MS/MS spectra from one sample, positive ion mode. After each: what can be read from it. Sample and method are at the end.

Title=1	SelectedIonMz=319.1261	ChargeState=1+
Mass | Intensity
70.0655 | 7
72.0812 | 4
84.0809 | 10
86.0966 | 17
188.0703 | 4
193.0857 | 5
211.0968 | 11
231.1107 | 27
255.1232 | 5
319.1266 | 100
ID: Tentative composition C14H20N2NaO5+. (p = 0.68). tR 137 s.
Peaks: 70.0655 = C4H8N+; 72.0812 = C4H10N+; 84.0809 = C5H10N+; 86.0966 = C5H12N+; 188.0703 = C11H10NO2+; 193.0857 = C11H13O3+; 211.0968 = C11H15O4+; 231.1107 = C11H16N2NaO2+ loss of C3H4O3; 255.1232 = C13H19O5+ loss of CHN2Na; 319.1266 = C14H20N2NaO5+ precursor

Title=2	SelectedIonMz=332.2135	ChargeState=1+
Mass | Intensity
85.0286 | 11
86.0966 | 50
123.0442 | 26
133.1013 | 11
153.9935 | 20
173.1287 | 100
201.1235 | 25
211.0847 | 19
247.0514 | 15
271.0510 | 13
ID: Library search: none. No confident formula. Low-mass fragments fit 173.1287 C8H17N2O2+, 133.1013 C10H13+, 123.0442 C7H7O2+, 86.0966 C5H12N+, 85.0286 C4H5O2+. Often a marker: 86.0966 (leucine or isoleucine immonium); isomers are possible. tR 137 s.

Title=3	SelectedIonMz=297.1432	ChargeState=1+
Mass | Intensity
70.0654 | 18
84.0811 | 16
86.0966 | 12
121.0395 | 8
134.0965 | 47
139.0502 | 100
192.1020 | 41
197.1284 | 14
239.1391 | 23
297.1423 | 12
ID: Likely formula C14H20N2O5 ([M+H]+, ion C14H21N2O5+). Class: Carboxylic acids and derivatives. (p = 0.78). tR 138 s.
Peaks: 70.0654 = C4H8N+; 84.0811 = C5H10N+; 86.0966 = C5H12N+; 121.0395 = C6H5N2O+; 134.0965 = C9H12N+; 139.0502 = C6H7N2O2+; 192.1020 = C11H14NO2+; 197.1284 = C10H17N2O2+; 239.1391 = C12H19N2O3+ loss of C2H2O2; 297.1423 = C14H21N2O5+ precursor

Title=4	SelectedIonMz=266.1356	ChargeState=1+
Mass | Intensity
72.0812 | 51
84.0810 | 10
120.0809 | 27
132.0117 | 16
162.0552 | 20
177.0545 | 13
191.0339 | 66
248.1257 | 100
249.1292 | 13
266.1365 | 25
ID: Likely formula C12H21NO4 ([M+Na]+, ion C12H21NNaO4+). This scan alone may not settle the call. (p = 0.81). tR 138 s.
Peaks: 72.0812 = C4H10N+; 84.0810 = C5H10N+; 120.0809 = C8H10N+; 248.1257 = C12H19NNaO3+ loss of H2O; 266.1365 = C12H21NNaO4+ precursor

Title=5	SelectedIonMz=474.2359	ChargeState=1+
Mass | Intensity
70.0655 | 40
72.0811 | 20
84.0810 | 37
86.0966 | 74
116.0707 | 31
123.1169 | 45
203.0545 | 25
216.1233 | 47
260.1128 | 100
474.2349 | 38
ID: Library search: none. No confident formula. Low-mass fragments fit 123.1169 C9H15+, 116.0707 C5H10NO2+, 86.0966 C5H12N+, 84.0810 C5H10N+, 72.0811 C4H10N+, 70.0655 C4H8N+. Often a marker: 86.0966 (leucine or isoleucine immonium), 84.0810 (lysine or pipecolate immonium), 70.0655 (proline immonium); isomers are possible. tR 139 s.

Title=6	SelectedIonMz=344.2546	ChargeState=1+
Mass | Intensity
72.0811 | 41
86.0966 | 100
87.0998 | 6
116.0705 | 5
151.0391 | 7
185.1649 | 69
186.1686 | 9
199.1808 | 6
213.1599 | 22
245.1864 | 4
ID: Tentatively Val-Leu-Ile, CCC(C)C(NC(=O)C(CC(C)C)NC(=O)C(N)C(C)C)C(=O)O or a related isomer (C17H33N3O4, [M+H]+). Class: Polypeptides. (p = 0.52). tR 139 s.
Candidates for C17H33N3O4 [M+H]+, with the chance of each: Val-Ile-Ile, CCC(C)C(NC(=O)C(NC(=O)C(N)C(C)C)C(C)CC)C(=O)O: 6%; Val-Ile-Leu, CCC(C)C(NC(=O)C(N)C(C)C)C(=O)NC(CC(C)C)C(=O)O: 4%; Val-Leu-Ile, CCC(C)C(NC(=O)C(CC(C)C)NC(=O)C(N)C(C)C)C(=O)O: 3%; none of these: 87%
Peaks: 72.0811 = C4H10N+; 86.0966 = C5H12N+; 116.0705 = C5H10NO2+; 151.0391 = C8H7O3+; 185.1649 = C10H21N2O+; 199.1808 = C11H23N2O+; 213.1599 = C11H21N2O2+

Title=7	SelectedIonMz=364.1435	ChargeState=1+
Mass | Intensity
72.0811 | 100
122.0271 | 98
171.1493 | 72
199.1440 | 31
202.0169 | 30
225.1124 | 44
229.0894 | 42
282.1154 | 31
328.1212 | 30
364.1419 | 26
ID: Tentative composition C15H26NO7S+. (p = 0.64). tR 140 s.
Candidates for C15H25NO7S [M+H]+, with the chance of each: NC(CSC(CC(=O)CCCCCCCC(=O)O)C(=O)O)C(=O)O (in silico): 12%; none of these: 88%
Peaks: 72.0811 = C4H10N+; 122.0271 = C3H8NO2S+; 202.0169 = C7H8NO4S+; 225.1124 = C12H17O4+; 229.0894 = C11H17O3S+; 282.1154 = C14H20NO3S+ loss of CH6O4; 328.1212 = C15H22NO5S+ loss of 2 H2O; 364.1419 = C15H26NO7S+ precursor

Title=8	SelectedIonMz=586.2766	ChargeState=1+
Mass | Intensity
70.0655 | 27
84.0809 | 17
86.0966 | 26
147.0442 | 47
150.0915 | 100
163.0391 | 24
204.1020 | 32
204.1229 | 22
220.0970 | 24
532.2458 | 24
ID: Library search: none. No confident formula. Mass differences fit 3 H2O to 532.2458. Low-mass fragments fit 150.0915 C9H12NO+, 86.0966 C5H12N+, 84.0809 C5H10N+, 70.0655 C4H8N+. Often a marker: 86.0966 (leucine or isoleucine immonium), 84.0809 (lysine or pipecolate immonium), 70.0655 (proline immonium); isomers are possible. tR 140 s.

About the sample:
Sample origin: Mus musculus
Acquired on: Q Exactive
Study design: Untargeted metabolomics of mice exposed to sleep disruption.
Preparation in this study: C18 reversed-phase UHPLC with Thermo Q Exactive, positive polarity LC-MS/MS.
Treatment: sleep disruption (group not specified)
Method: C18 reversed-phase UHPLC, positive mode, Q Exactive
Strain: C57BL/6N
Data set: ONR MouseStudy
Accession: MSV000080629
